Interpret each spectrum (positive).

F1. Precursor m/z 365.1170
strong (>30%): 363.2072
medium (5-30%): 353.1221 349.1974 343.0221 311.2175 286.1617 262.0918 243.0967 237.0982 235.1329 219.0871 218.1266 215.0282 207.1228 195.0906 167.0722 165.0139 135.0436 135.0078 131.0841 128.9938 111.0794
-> Best ion formula, uncertain: C16H22NaO8+. Another ion of the same compound would help confirm this. It comes off at 4.3 min.

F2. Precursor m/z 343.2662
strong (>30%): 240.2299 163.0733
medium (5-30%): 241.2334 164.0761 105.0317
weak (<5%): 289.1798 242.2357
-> Best ion formula, uncertain: C19H36NO4+. The selected precursor is its M+1 isotope peak. It comes off at 4.6 min.

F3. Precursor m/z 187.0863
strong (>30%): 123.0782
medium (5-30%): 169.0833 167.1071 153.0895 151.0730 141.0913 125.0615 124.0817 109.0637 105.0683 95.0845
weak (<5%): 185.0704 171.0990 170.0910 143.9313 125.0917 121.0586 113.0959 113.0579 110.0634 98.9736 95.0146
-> Best ion formula, uncertain: C11H11N2O+. This spectrum alone may not be enough to confirm it. Much of the strong signal is not assigned to this ion. It comes off at 2.4 min.

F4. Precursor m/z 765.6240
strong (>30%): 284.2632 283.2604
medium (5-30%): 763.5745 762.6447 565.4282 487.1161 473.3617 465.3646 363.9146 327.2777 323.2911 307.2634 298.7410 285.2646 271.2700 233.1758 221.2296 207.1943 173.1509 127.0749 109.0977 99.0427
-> Best ion formula, uncertain: C46H85O8+. It comes off at 9.6 min.
Peak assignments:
323.2911 C21H39O2+
307.2634 C20H35O2+
283.2604 C18H35O2+
233.1758 C12H25O4+
173.1509 C10H21O2+
127.0749 C7H11O2+
99.0427 C5H7O2+

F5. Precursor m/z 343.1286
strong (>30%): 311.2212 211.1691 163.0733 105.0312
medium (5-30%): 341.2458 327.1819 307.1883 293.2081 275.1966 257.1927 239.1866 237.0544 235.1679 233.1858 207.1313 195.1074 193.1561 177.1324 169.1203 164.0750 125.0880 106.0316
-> Best ion formula, uncertain: C13H24N2NaO5S+. This spectrum alone may not be enough to confirm it. It comes off at 3.8 min.
Peak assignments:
207.1313 C8H19N2O4+
195.1074 C8H16N2NaO2+
193.1561 C11H22NaO+

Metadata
Sample origin: Homo sapiens
Mass spectrometer: maXis
Material: skin swab
Title: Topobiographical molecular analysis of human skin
